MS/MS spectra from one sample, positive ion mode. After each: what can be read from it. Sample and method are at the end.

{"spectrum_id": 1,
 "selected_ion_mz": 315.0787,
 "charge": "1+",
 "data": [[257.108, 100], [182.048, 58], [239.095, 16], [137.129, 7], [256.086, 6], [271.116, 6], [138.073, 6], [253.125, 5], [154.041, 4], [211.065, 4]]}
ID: Tentative composition C10H16N2NaO8+. This scan alone may not settle the call. Much of the strong signal is not assigned to this ion. It comes off at 2.3 min.

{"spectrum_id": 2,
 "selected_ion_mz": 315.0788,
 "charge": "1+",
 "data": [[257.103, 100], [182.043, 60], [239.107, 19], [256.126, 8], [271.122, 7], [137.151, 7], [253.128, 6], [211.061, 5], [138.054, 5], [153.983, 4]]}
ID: Tentative composition C10H16N2NaO8+. This scan alone may not settle the call. Much of the strong signal is not assigned to this ion. It comes off at 2.4 min.

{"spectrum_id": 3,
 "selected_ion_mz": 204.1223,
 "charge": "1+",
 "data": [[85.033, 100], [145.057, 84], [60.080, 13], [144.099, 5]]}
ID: Composition C9H18NO4+; not identified further. Much of the strong signal is not assigned to this ion. It comes off at 2.4 min.

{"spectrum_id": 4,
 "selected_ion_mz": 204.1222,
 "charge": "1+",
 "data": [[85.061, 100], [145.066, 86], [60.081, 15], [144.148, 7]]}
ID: Composition C9H18NO4+; not identified further. This scan alone may not settle the call. Much of the strong signal is not assigned to this ion. It comes off at 2.3 min.

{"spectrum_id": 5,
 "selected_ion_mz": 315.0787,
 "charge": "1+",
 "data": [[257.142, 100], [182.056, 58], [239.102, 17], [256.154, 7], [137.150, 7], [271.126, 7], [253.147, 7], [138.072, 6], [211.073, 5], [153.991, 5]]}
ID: Tentative composition C10H16N2NaO8+. This scan alone may not settle the call. Much of the strong signal is not assigned to this ion. It comes off at 2.4 min.

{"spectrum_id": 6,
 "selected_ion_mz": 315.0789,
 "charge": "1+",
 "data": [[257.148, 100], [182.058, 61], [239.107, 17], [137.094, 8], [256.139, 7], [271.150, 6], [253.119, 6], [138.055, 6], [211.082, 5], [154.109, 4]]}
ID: Composition C10H16N2NaO8+; not identified further. This scan alone may not settle the call. Much of the strong signal is not assigned to this ion. It comes off at 2.4 min.

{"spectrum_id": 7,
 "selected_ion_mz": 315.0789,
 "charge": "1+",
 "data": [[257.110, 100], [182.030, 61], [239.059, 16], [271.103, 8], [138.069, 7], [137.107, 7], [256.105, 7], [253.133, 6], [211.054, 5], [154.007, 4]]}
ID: Composition C10H16N2NaO8+; not identified further. This scan alone may not settle the call. Much of the strong signal is not assigned to this ion. It comes off at 2.4 min.

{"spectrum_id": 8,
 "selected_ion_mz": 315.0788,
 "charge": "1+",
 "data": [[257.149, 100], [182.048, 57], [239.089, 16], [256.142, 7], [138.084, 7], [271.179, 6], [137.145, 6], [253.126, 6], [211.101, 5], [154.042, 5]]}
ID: Tentative composition C10H16N2NaO8+. This scan alone may not settle the call. Much of the strong signal is not assigned to this ion. It comes off at 2.3 min.

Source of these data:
Species: Homo sapiens
Instrument: LTQ Orbitrap Velos (Thermo Scientific)
Material: maternal plasma
Project: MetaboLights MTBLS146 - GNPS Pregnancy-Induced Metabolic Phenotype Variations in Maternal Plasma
Keywords: Homo sapiens
